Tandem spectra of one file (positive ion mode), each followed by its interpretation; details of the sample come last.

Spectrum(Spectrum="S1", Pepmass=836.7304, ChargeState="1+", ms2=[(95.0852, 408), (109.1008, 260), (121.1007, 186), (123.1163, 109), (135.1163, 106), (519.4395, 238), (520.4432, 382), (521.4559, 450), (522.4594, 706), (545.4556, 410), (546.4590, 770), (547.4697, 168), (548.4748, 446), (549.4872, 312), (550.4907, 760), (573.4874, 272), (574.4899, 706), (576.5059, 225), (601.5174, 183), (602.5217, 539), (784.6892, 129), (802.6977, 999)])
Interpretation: The ion is C51H98NO7+. RT = 593 s Energy setting: 35.

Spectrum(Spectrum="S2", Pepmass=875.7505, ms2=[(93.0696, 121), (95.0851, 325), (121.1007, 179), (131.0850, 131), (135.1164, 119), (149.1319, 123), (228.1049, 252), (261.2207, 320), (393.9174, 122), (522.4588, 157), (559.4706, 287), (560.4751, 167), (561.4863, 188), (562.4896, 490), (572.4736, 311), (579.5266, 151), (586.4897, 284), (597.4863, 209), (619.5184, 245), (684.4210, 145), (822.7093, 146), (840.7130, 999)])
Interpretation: Neutral losses: H2O + NH3 to 840.7130. Fragments with one fitting formula: 149.1319 C11H17+, 135.1164 C10H15+, 131.0850 C10H11+, 121.1007 C9H13+, 95.0851 C7H11+, 93.0696 C7H9+. No confident formula. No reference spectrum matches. RT = 590 s Energy setting: 35.

Spectrum(Spectrum="S3", Pepmass=958.8028, ChargeState="1+", ms2=[(97.0757, 301), (109.1008, 243, "C8H13+"), (121.1009, 293, "C9H13+"), (135.1165, 242, "C10H15+"), (275.2008, 225), (303.2313, 307, "C20H31O2+"), (339.2892, 232, "C21H39O3+"), (400.3124, 253, "C30H40+•"), (552.5038, 305), (575.5023, 350, "C37H67O4+"), (590.4840, 234), (591.4889, 517), (599.4995, 395, "C39H67O4+"), (601.5165, 588, "C39H69O4+"), (603.5319, 939, "C39H71O4+"), (613.4802, 483, "C39H65O5+"), (615.4946, 520, "C39H67O5+"), (631.4943, 688), (641.5110, 999, "C41H69O5+"), (879.7373, 347, "C57H99O6+ loss of C2H9NO2"), (895.7360, 528, "C57H99O7+ loss of C2H9NO"), (923.7668, 364, "C59H103O7+ loss of H2O + NH3")])
Interpretation: Best ion formula, uncertain: C59H108NO8+. RT = 594 s Energy setting: 35.

Spectrum(Spectrum="S4", Pepmass=889.7617, ChargeState="1+", ms2=[(95.0852, 263, "C7H11+"), (107.0851, 154, "C8H11+"), (109.1008, 231, "C8H13+"), (121.1009, 179, "C9H13+"), (135.1164, 169, "C10H15+"), (259.2048, 248, "C18H27O+"), (260.2082, 166), (317.2074, 182), (550.4902, 149), (561.4413, 156), (571.4677, 181, "C32H63N2O6+"), (573.4860, 242, "C37H65O4+"), (574.4894, 663), (575.4999, 297, "C37H67O4+"), (576.5031, 235), (577.5140, 315, "C32H69N2O6+"), (589.4831, 179, "C37H65O5+"), (598.4852, 160), (599.4952, 180, "C34H67N2O6+"), (600.5037, 338), (826.6982, 271), (854.7253, 999)])
Interpretation: Best ion formula, uncertain: C54H101N2O7+. Another ion of the same compound would help confirm this. Confidence 0.73. RT = 590 s Energy setting: 35.

Spectrum(Spectrum="S5", Pepmass=886.7475, ChargeState="1+", ms2=[(95.0853, 247, "C7H11+"), (109.1009, 166, "C8H13+"), (121.1009, 192, "C9H13+"), (133.1009, 167, "C10H13+"), (135.1165, 166, "C10H15+"), (147.1166, 171, "C11H15+"), (259.2053, 618, "C18H27O+"), (261.2209, 169, "C18H29O+"), (277.2159, 467, "C18H29O2+"), (547.4720, 374, "C35H63O4+"), (559.4349, 511, "C35H59O5+"), (569.4559, 333, "C37H61O4+"), (571.4716, 279, "C37H63O4+"), (573.4869, 382, "C37H65O4+"), (575.5021, 627, "C37H67O4+"), (587.4667, 492, "C37H63O5+"), (595.4717, 300), (597.4875, 492, "C39H65O4+"), (603.5340, 221, "C39H71O4+"), (613.4821, 168, "C39H65O5+"), (615.4957, 240, "C39H67O5+"), (851.7108, 999, "C55H95O6+ loss of H2O + NH3")])
Interpretation: Best ion formula, uncertain: C55H100NO7+. RT = 591 s Energy setting: 35.

Spectrum(Spectrum="S6", Pepmass=904.7573, ChargeState="1+", ms2=[(93.0694, 189, "C7H9+"), (95.0851, 338, "C7H11+"), (105.0694, 114, "C8H9+"), (107.0850, 160, "C8H11+"), (109.1007, 171, "C8H13+"), (121.1007, 225, "C9H13+"), (135.1163, 228, "C10H15+"), (147.1164, 105, "C11H15+"), (149.1318, 167, "C11H17+"), (243.2100, 111, "C18H27+"), (261.2205, 318, "C18H29O+"), (277.2155, 371, "C18H29O2+"), (293.2101, 131, "C18H29O3+"), (339.2891, 114, "C21H39O3+"), (571.4709, 444, "C37H63O4+"), (573.4862, 377, "C37H65O4+"), (575.5024, 999, "C37H67O4+"), (587.4655, 468, "C37H63O5+"), (589.4813, 151, "C37H65O5+"), (599.5018, 348, "C39H67O4+"), (615.4967, 454, "C39H67O5+"), (853.7261, 309)])
Interpretation: Best ion formula, uncertain: C55H102NO8+. RT = 595 s Energy setting: 35.

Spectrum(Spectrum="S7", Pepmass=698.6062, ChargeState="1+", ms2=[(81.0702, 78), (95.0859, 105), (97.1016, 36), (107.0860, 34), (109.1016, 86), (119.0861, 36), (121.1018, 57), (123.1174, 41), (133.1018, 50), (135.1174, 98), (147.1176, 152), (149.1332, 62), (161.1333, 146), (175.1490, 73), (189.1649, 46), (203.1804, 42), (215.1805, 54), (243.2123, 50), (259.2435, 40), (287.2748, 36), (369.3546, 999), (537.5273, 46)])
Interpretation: Best ion formula, uncertain: C43H81NNaO4+. Another ion of the same compound would help confirm this. RT = 593 s Energy setting: 35.

Spectrum(Spectrum="S8", Pepmass=889.7618, ChargeState="1+", ms2=[(93.0694, 55, "C7H9+"), (95.0851, 156, "C7H11+"), (107.0850, 72, "C8H11+"), (109.1006, 78, "C8H13+"), (121.1007, 89, "C9H13+"), (135.1164, 90, "C10H15+"), (149.1322, 48, "C11H17+"), (261.2206, 92, "C18H29O+"), (317.2085, 61), (339.2892, 54, "C21H39O3+"), (571.4708, 127, "C37H63O4+"), (572.4738, 211), (573.4866, 193, "C37H65O4+"), (574.4898, 392), (576.5059, 132), (577.5163, 99, "C37H69O4+"), (589.4803, 85, "C37H65O5+"), (590.4871, 62), (599.5020, 157, "C39H67O4+"), (600.5053, 262), (836.7202, 80), (854.7289, 999)])
Interpretation: Best ion formula, uncertain: C54H101N2O7+. Another ion of the same compound would help confirm this. Confidence 0.67. RT = 594 s Energy setting: 35.

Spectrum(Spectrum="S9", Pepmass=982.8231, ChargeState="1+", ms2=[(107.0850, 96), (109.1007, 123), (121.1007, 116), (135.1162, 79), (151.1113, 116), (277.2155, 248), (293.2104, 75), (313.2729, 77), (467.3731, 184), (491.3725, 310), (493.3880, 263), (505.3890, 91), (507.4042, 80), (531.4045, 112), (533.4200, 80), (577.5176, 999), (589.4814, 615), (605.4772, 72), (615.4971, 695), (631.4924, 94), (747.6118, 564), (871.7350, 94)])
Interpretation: Fragments with one fitting formula: 151.1113 C10H15O+, 135.1162 C10H15+, 121.1007 C9H13+, 109.1007 C8H13+, 107.0850 C8H11+. No confident formula. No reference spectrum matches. RT = 593 s Energy setting: 35.

Spectrum(Spectrum="S10", Pepmass=862.7451, ChargeState="1+", ms2=[(93.0695, 71, "C7H9+"), (95.0851, 185, "C7H11+"), (97.1008, 53, "C7H13+"), (107.0852, 58, "C8H11+"), (109.1008, 105, "C8H13+"), (121.1008, 126, "C9H13+"), (123.1164, 69, "C9H15+"), (135.1164, 109, "C10H15+"), (149.1321, 56, "C11H17+"), (261.2205, 61, "C18H29O+"), (311.2576, 91, "C19H35O3+"), (499.4509, 61, "C34H59O2+"), (545.4554, 603, "C35H61O4+"), (547.4711, 459, "C35H63O4+"), (549.4872, 97, "C35H65O4+"), (571.4717, 148), (573.4866, 947, "C37H65O4+"), (575.5027, 375, "C37H67O4+"), (599.5021, 90), (601.5182, 162, "C39H69O4+"), (809.6997, 152, "C53H93O5+ loss of 2 H2O + NH3"), (827.7103, 999, "C53H95O6+ loss of H2O + NH3")])
Interpretation: Best ion formula, uncertain: C53H100NO7+. RT = 593 s Energy setting: 35.

Spectrum(Spectrum="S11", Pepmass=866.7383, ms2=[(93.0696, 194, "C7H9+"), (95.0852, 353, "C7H11+"), (109.1008, 496, "C8H13+"), (121.1009, 200, "C9H13+"), (133.0857, 247), (135.1165, 217, "C10H15+"), (313.2729, 191, "C19H37O3+"), (339.2894, 258, "C21H39O3+"), (465.3574, 226, "C28H49O5+"), (491.3734, 211), (507.4034, 206, "C31H55O5+"), (533.4156, 289), (533.4579, 225), (535.4717, 762, "C34H63O4+"), (537.4859, 204, "C34H65O4+"), (545.4583, 192), (549.4850, 281, "C35H65O4+"), (567.4615, 422, "C34H63O6+"), (573.4874, 431), (577.5176, 420, "C37H69O4+"), (593.4767, 999, "C36H65O6+"), (831.7126, 329)])
Interpretation: Best ion formula, uncertain: C52H100NO8+. RT = 594 s Energy setting: 35.

Spectrum(Spectrum="S12", Pepmass=852.7255, ChargeState="1+", ms2=[(93.0695, 99, "C7H9+"), (95.0852, 300, "C7H11+"), (107.0851, 111, "C8H11+"), (109.1008, 222, "C8H13+"), (121.1008, 128, "C9H13+"), (125.0956, 101, "C8H13O+"), (135.1163, 117, "C10H15+"), (261.2208, 204, "C18H29O+"), (277.2156, 259, "C18H29O2+"), (313.2729, 157, "C19H37O3+"), (519.4398, 249, "C33H59O4+"), (521.4558, 375, "C33H61O4+"), (523.4714, 999, "C33H63O4+"), (535.4351, 143, "C33H59O5+"), (545.4557, 690), (547.4705, 178, "C35H63O4+"), (549.4868, 656, "C35H65O4+"), (561.4503, 701), (573.4861, 331), (577.5178, 314, "C37H69O4+"), (589.4818, 406), (801.6946, 108)])
Interpretation: Ion C51H98NO8+, likely [M+NH4]+ of C51H94O8; structure open. Confidence 0.82. RT = 595 s Energy setting: 35.

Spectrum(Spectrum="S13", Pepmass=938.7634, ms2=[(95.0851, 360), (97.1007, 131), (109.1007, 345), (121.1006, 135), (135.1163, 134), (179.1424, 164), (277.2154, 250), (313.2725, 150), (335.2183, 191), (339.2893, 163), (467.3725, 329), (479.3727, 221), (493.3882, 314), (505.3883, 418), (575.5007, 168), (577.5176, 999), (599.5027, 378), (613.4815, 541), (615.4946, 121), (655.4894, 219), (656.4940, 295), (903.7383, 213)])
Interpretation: Fragments with one fitting formula: 135.1163 C10H15+, 121.1006 C9H13+, 109.1007 C8H13+, 97.1007 C7H13+, 95.0851 C7H11+. No confident formula. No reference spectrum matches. RT = 590 s Energy setting: 35.

Spectrum(Spectrum="S14", Pepmass=886.7455, ChargeState="1+", ms2=[(93.0695, 146, "C7H9+"), (95.0851, 250, "C7H11+"), (109.1007, 153, "C8H13+"), (121.1007, 200, "C9H13+"), (133.1007, 189, "C10H13+"), (147.1163, 196, "C11H15+"), (241.1945, 190, "C18H25+"), (259.2050, 588, "C18H27O+"), (277.2156, 288, "C18H29O2+"), (547.4707, 195, "C35H63O4+"), (559.4343, 173, "C35H59O5+"), (569.4554, 201, "C37H61O4+"), (571.4711, 293, "C37H63O4+"), (573.4863, 378, "C37H65O4+"), (575.5016, 888, "C37H67O4+"), (587.4662, 292, "C37H63O5+"), (589.4774, 219), (595.4709, 453), (597.4869, 286, "C39H65O4+"), (613.4815, 178, "C39H65O5+"), (615.4927, 372), (851.7106, 999, "C55H95O6+ loss of H2O + NH3")])
Interpretation: Best ion formula, uncertain: C55H100NO7+. RT = 595 s Energy setting: 35.

Spectrum(Spectrum="S15", Pepmass=768.6694, ms2=[(85.1010, 55, "C6H13+"), (87.0439, 41, "C4H7O2+"), (89.0596, 100), (95.0855, 111, "C7H11+"), (109.1010, 224, "C8H13+"), (109.9781, 42), (156.1754, 62), (173.1177, 77), (196.9741, 54), (329.1440, 76), (384.0793, 67), (467.3734, 862, "C28H51O5+"), (468.3743, 81), (484.4602, 69), (495.4043, 999, "C30H55O5+"), (579.5336, 739, "C37H71O4+"), (733.6339, 120, "C46H85O6+ loss of H2O + NH3")])
Interpretation: Best ion formula, uncertain: C46H90NO7+. RT = 594 s Energy setting: 35.

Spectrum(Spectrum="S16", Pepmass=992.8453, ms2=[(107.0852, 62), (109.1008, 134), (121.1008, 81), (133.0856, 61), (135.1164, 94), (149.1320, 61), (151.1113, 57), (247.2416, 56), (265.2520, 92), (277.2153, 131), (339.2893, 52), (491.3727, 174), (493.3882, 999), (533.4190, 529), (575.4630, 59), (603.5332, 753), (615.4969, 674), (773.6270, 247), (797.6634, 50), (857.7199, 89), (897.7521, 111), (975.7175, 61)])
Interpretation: Fragments with one fitting formula: 151.1113 C10H15O+, 149.1320 C11H17+, 135.1164 C10H15+, 133.0856 C6H13O3+, 121.1008 C9H13+, 109.1008 C8H13+, 107.0852 C8H11+. No confident formula. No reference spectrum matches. RT = 594 s Energy setting: 35.

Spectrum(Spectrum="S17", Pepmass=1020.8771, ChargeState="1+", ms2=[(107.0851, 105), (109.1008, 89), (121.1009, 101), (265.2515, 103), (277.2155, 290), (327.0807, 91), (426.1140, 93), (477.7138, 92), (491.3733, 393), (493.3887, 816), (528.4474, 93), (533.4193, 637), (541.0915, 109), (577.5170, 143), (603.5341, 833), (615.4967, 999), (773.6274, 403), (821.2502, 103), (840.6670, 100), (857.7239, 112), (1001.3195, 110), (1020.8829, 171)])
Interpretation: Fragments with one fitting formula: 121.1009 C9H13+, 109.1008 C8H13+, 107.0851 C8H11+. No confident formula. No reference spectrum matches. RT = 595 s Energy setting: 35.

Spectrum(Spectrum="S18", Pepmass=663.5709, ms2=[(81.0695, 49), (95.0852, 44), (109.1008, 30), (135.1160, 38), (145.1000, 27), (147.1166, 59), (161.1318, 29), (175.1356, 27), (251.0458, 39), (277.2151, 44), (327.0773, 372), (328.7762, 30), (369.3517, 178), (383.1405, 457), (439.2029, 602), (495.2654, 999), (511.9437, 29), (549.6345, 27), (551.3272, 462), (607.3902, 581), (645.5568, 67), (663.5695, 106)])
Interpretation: The ion is C45H75O3+. This scan alone may not settle the call. Some main peaks are unassigned, so the spectrum may be mixed. The spectrum may be mixed. RT = 591 s Energy setting: 35.

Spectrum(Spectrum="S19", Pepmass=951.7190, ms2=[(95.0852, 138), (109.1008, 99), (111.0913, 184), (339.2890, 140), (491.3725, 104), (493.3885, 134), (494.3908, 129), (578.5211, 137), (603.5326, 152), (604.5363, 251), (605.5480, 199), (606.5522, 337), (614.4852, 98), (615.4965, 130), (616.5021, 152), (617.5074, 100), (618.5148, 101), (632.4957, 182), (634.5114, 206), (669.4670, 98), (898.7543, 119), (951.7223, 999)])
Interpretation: Fragments with one fitting formula: 111.0913 C6H11N2+, 109.1008 C8H13+, 95.0852 C7H11+. No confident formula. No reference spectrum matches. RT = 591 s Energy setting: 35.

Spectrum(Spectrum="S20", Pepmass=930.7714, ms2=[(95.0851, 489, "C7H11+"), (107.0851, 208, "C8H11+"), (109.1007, 215, "C8H13+"), (119.0851, 140, "C9H11+"), (121.1007, 210, "C9H13+"), (133.1007, 137, "C10H13+"), (135.1163, 252, "C10H15+"), (149.1320, 137, "C11H17+"), (261.2205, 144, "C18H29O+"), (275.1997, 228, "C18H27O2+"), (277.2155, 156, "C18H29O2+"), (293.2099, 153, "C18H29O3+"), (337.2730, 159, "C21H37O3+"), (597.4864, 367, "C39H65O4+"), (599.5019, 999, "C39H67O4+"), (601.5176, 551, "C39H69O4+"), (603.5330, 468, "C39H71O4+"), (613.4811, 509, "C39H65O5+"), (615.4966, 477, "C39H67O5+"), (631.4906, 400, "C39H67O6+"), (879.7407, 684), (895.7330, 200, "C57H99O7+ loss of H2O + NH3")])
Interpretation: Best ion formula, uncertain: C57H104NO8+. RT = 595 s Energy setting: 35.

Spectrum(Spectrum="S21", Pepmass=804.6691, ms2=[(87.0437, 103, "C4H7O2+"), (89.0593, 557), (95.0851, 210, "C7H11+"), (101.1178, 107), (103.0384, 153, "C4H7O3+"), (109.1007, 201, "C8H13+"), (133.0855, 636), (135.1166, 135, "C10H15+"), (165.0905, 273, "C10H13O2+"), (175.0448, 160), (177.1116, 201), (241.2151, 365, "C15H29O2+"), (260.2610, 168), (313.2745, 207, "C22H35N+•"), (326.9886, 152), (503.3717, 999, "C31H51O5+"), (505.3882, 932, "C31H53O5+"), (531.4030, 355, "C33H55O5+"), (533.6578, 178), (549.4846, 268, "C35H65O4+"), (591.3573, 300), (605.5502, 299, "C39H73O4+")])
Interpretation: Best ion formula, uncertain: C49H90NO7+. This scan alone may not settle the call. Confidence 0.78. RT = 593 s Energy setting: 35.

Spectrum(Spectrum="S22", Pepmass=904.7567, ms2=[(93.0694, 246, "C7H9+"), (95.0851, 384, "C7H11+"), (97.1008, 138, "C7H13+"), (107.0850, 175, "C8H11+"), (109.1007, 242, "C8H13+"), (121.1007, 290, "C9H13+"), (133.1007, 138, "C10H13+"), (135.1163, 238, "C10H15+"), (149.1319, 150, "C11H17+"), (261.2205, 271, "C18H29O+"), (277.2157, 261, "C18H29O2+"), (311.2572, 143, "C19H35O3+"), (571.4705, 498, "C37H63O4+"), (573.4861, 908, "C37H65O4+"), (575.5024, 999, "C37H67O4+"), (577.5165, 180, "C37H69O4+"), (587.4655, 590, "C37H63O5+"), (589.4811, 262, "C37H65O5+"), (599.5024, 635, "C39H67O4+"), (601.5177, 234, "C39H69O4+"), (615.4969, 555, "C39H67O5+"), (853.7253, 563)])
Interpretation: Best ion formula, uncertain: C55H102NO8+. RT = 592 s Energy setting: 35.

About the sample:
MS platform: Obitrap ID-X Tribrid
Method: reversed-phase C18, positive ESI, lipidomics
Run type: pooled QC
Run details: material: Bone
Dataset: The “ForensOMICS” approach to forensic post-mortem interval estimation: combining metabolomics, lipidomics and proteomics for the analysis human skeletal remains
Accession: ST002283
